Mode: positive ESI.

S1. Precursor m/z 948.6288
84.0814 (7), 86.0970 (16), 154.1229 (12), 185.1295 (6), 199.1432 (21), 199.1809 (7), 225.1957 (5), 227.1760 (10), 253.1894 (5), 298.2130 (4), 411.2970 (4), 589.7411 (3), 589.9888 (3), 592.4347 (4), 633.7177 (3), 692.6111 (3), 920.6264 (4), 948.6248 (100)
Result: Low-mass fragments fit 154.1229 C9H16NO+, 86.0970 C5H12N+, 84.0814 C5H10N+. Often a marker: 86.0970 (leucine or isoleucine immonium), 84.0814 (lysine or pipecolate immonium); isomers are possible. It comes off at 339 s.

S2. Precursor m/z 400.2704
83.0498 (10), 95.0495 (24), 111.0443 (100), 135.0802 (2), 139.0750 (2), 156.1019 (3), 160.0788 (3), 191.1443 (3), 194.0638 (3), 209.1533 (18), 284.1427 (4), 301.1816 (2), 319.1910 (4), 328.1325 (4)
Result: C22H34N5O2+; most likely C22H30N4O2 as [M+NH4]+. No structure assigned. Another ion of the same compound would help confirm this. It comes off at 341 s.
Peak assignments: m/z 319.1910 C20H23N4+ (loss of C2H11NO2) | m/z 209.1533 C13H21O2+ | m/z 111.0443 C6H7O2+ | m/z 95.0495 C6H7O+ | m/z 83.0498 C5H7O+

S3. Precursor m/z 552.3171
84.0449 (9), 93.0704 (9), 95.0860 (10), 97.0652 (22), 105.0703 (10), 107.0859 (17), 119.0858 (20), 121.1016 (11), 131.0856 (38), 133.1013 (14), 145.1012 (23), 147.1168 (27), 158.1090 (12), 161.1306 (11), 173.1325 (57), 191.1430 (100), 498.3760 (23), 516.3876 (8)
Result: Formula candidates: C29H46NO9+ (87% of fragment height). If C29H46NO9+: assigned ions: 191.1430 C13H19O+, 173.1325 C13H17+, 147.1168 C11H15+, 145.1012 C11H13+, 133.1013 C10H13+, 131.0856 C10H11+, 121.1016 C9H13+, 119.0858 C9H11+, 107.0859 C8H11+, 105.0703 C8H9+, 97.0652 C6H9O+, 95.0860 C7H11+, 93.0704 C7H9+. It comes off at 342 s.

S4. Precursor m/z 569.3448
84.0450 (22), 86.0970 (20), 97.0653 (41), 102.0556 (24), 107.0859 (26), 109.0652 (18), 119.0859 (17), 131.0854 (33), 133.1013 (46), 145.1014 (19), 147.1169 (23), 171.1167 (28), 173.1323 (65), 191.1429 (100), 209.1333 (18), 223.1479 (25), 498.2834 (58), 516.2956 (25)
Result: Low-mass fragments fit 173.1323 C13H17+, 171.1167 C13H15+, 147.1169 C11H15+, 145.1014 C11H13+, 133.1013 C10H13+, 131.0854 C10H11+, 119.0859 C9H11+, 109.0652 C7H9O+, 107.0859 C8H11+, 97.0653 C6H9O+, 86.0970 C5H12N+, 84.0450 C4H6NO+. Often a marker: 86.0970 (leucine or isoleucine immonium), 84.0450 (glutamate or glutamine fragment); isomers are possible. It comes off at 342 s.

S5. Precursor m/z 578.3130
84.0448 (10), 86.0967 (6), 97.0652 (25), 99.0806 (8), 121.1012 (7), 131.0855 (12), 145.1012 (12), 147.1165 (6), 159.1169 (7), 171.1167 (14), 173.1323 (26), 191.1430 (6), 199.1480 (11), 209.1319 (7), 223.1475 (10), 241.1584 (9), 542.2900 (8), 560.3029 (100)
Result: Precursor loses H2O to 560.3029. Low-mass fragments fit 173.1323 C13H17+, 171.1167 C13H15+, 159.1169 C12H15+, 147.1165 C11H15+, 145.1012 C11H13+, 131.0855 C10H11+, 121.1012 C9H13+, 99.0806 C6H11O+, 97.0652 C6H9O+, 86.0967 C5H12N+, 84.0448 C4H6NO+. Formula candidates: C29H49NNaO7S+ (100% of fragment height); C31H48NO7S+ (96% of fragment height). It comes off at 344 s.

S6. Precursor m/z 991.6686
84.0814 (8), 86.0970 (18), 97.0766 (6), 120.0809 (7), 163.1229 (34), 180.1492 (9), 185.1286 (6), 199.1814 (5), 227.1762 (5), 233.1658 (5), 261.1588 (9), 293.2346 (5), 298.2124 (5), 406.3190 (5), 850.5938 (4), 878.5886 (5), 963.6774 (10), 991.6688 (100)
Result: Low-mass fragments fit 163.1229 C10H15N2+, 120.0809 C8H10N+, 97.0766 C5H9N2+, 86.0970 C5H12N+. Often a marker: 120.0809 (phenylalanine immonium), 86.0970 (leucine or isoleucine immonium); isomers are possible. It comes off at 346 s.

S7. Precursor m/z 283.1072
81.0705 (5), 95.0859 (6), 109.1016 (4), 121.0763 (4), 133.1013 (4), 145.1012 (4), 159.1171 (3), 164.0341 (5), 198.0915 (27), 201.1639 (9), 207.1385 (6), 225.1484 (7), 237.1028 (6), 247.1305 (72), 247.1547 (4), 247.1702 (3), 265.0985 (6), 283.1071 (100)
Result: Precursor loses HCl to 247.1305. Low-mass fragments fit 145.1012 C11H13+, 133.1013 C10H13+, 121.0763 C7H9N2+, 109.1016 C8H13+, 95.0859 C7H11+. It comes off at 349 s.

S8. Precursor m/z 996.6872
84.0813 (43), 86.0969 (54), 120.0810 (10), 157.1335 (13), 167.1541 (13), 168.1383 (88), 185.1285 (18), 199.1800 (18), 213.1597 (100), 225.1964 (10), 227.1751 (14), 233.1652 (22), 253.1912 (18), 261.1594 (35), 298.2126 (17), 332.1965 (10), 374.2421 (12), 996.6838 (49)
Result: Low-mass fragments fit 168.1383 C10H18NO+, 167.1541 C10H19N2+, 157.1335 C8H17N2O+, 120.0810 C8H10N+, 86.0969 C5H12N+, 84.0813 C5H10N+. Often a marker: 86.0969 (leucine or isoleucine immonium), 84.0813 (lysine or pipecolate immonium); isomers are possible. It comes off at 349 s.

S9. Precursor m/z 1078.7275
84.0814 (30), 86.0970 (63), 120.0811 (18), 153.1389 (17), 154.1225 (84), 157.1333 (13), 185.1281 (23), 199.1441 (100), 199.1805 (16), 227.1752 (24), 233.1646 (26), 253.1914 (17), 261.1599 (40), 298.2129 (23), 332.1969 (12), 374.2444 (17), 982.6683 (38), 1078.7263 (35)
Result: Low-mass fragments fit 157.1333 C8H17N2O+, 154.1225 C9H16NO+, 153.1389 C9H17N2+, 120.0811 C8H10N+, 86.0970 C5H12N+. Often a marker: 120.0811 (phenylalanine immonium), 86.0970 (leucine or isoleucine immonium); isomers are possible. It comes off at 350 s.

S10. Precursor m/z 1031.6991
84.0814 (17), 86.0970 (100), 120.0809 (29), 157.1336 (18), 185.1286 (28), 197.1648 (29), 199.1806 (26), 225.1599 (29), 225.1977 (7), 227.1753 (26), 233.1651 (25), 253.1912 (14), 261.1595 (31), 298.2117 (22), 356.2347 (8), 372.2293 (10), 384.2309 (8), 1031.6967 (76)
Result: Low-mass fragments fit 157.1336 C8H17N2O+, 120.0809 C8H10N+, 86.0970 C5H12N+. Often a marker: 120.0809 (phenylalanine immonium), 86.0970 (leucine or isoleucine immonium); isomers are possible. It comes off at 350 s.

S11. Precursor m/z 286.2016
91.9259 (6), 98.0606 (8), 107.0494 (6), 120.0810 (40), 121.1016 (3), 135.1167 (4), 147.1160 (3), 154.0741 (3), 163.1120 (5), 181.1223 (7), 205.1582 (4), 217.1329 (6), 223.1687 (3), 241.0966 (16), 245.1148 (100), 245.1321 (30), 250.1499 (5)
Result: Ion formula C15H28NO4+; adduct and structure open. A better scan would help confirm this. Much of the strong signal is not assigned to this ion. It comes off at 354 s.

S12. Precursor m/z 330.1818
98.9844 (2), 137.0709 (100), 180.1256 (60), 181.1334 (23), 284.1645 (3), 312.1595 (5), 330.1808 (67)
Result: Formula candidates: C18H24N3O3+ (82% of fragment height). If right, neutral C18H23N3O3, [M+H]+. If C18H24N3O3+: main product ions: 181.1334 C10H17N2O+, 137.0709 C7H9N2O+. It comes off at 354 s.

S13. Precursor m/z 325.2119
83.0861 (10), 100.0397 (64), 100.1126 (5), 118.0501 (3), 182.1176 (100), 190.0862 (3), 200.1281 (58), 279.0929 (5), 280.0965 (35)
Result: Best ion formula, uncertain: C17H29N2O4+. It comes off at 355 s.
Peak assignments: m/z 200.1281 C10H18NO3+ | m/z 182.1176 C10H16NO2+ | m/z 100.1126 C6H14N+ | m/z 100.0397 C4H6NO2+ | m/z 83.0861 C6H11+

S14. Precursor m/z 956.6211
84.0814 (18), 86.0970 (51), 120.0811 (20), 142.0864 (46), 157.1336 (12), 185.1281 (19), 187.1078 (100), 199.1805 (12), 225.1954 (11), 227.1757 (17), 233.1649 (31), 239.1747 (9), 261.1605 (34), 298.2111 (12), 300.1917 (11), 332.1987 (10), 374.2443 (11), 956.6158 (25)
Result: Low-mass fragments fit 157.1336 C8H17N2O+, 142.0864 C7H12NO2+, 120.0811 C8H10N+, 86.0970 C5H12N+. Often a marker: 120.0811 (phenylalanine immonium), 86.0970 (leucine or isoleucine immonium); isomers are possible. It comes off at 355 s.

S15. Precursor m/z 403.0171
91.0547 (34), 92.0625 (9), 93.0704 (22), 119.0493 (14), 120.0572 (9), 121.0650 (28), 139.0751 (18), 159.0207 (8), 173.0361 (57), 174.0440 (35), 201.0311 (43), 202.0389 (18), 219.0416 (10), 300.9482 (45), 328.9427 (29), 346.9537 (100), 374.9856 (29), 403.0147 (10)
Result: Precursor loses C2H4 to 374.9856, C4H8 to 346.9537. Low-mass fragments fit 121.0650 C8H9O+, 93.0704 C7H9+, 91.0547 C7H7+. Often a marker: 91.0547 (benzyl or tropylium); isomers are possible. Formula candidates: C17H17Cl2O5S+ (100% of fragment height). It comes off at 356 s.

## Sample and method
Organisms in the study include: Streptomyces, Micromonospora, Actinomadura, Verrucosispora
Acquired on: Q Exactive
Study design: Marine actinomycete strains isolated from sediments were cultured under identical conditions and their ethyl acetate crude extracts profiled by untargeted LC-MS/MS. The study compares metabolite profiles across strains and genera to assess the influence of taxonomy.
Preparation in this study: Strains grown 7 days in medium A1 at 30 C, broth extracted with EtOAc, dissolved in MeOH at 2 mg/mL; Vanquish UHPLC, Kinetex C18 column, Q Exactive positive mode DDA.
Extract: ethyl acetate
Strain: PTE-040
Medium: medium A1
Material: bacterial culture crude extract
Time: 7 days
Method: Q Exactive, C18, positive mode
Title: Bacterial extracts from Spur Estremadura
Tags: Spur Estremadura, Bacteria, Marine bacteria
